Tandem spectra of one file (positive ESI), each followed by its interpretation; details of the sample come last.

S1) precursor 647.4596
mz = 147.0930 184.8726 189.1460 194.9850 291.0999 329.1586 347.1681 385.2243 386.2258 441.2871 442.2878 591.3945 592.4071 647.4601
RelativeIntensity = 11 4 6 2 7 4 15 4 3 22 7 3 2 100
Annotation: Composition C42H64O3P+; not identified further. This scan alone may not settle the call. It comes off at 457 s.

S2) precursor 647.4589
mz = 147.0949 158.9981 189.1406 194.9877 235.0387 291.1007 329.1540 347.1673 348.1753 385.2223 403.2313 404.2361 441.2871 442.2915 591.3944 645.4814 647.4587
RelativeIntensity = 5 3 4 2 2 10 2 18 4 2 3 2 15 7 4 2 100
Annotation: Composition C42H64O3P+; not identified further. This scan alone may not settle the call. It comes off at 458 s.

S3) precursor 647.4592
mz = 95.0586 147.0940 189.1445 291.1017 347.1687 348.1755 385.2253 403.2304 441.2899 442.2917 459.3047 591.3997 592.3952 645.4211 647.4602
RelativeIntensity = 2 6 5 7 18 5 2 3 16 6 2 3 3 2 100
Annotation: Composition C42H64O3P+; not identified further. This scan alone may not settle the call. It comes off at 460 s.

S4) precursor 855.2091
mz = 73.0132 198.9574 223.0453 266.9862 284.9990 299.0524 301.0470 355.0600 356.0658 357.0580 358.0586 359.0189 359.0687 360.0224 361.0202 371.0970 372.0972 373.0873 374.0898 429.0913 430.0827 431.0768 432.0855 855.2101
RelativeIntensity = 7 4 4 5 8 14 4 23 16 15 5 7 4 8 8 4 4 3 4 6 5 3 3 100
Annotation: Tentative composition C42H40NaO18+. This scan alone may not settle the call. (p = 0.77). It comes off at 461 s.
Peak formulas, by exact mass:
m/z 855.2101 precursor
m/z 431.0768 C24H15O8+
m/z 372.0972 C21H17NaO5+•
m/z 371.0970 C16H19O10+
m/z 361.0202 C16H9O10+
m/z 359.0687 C23H12NaO3+
m/z 357.0580 C16H14NaO8+
m/z 356.0658 C20H13NaO5+•
m/z 301.0470 C17H10NaO4+
m/z 299.0524 C14H12NaO6+
m/z 223.0453 C7H11O8+

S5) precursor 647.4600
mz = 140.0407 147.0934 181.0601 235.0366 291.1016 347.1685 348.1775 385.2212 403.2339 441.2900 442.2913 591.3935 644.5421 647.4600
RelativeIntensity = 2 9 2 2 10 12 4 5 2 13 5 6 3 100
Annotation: Composition C42H64O3P+; not identified further. This scan alone may not settle the call. It comes off at 462 s.

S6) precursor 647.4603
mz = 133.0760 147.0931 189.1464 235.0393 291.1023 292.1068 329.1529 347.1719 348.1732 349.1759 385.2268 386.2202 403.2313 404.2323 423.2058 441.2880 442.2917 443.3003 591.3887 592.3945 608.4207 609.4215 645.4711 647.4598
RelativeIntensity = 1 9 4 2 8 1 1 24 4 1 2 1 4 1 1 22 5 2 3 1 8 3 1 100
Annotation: Tentative composition C42H64O3P+. The call may need more than this one scan. It comes off at 475 s.

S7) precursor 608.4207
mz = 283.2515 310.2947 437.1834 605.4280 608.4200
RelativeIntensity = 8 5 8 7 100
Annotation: Tentative composition C31H64NO6P2+. This scan alone may not settle the call. It comes off at 475 s.

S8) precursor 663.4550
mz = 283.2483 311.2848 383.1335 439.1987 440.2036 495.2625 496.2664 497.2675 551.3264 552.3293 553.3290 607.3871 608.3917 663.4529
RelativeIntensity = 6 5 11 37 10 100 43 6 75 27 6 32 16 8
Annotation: Composition C42H64O4P+; not identified further. This scan alone may not settle the call. It comes off at 501 s.

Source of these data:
Organism or sample type: Staphylococcus sp.
Mass spectrometer: impact HD
Sample: material: culture extract of skin isolate; medium: TSB; extract: SPE HLB, 100% MeOH elution; setting: human skin isolate
Data set: Human Skin Microbiome Isolates
Tags: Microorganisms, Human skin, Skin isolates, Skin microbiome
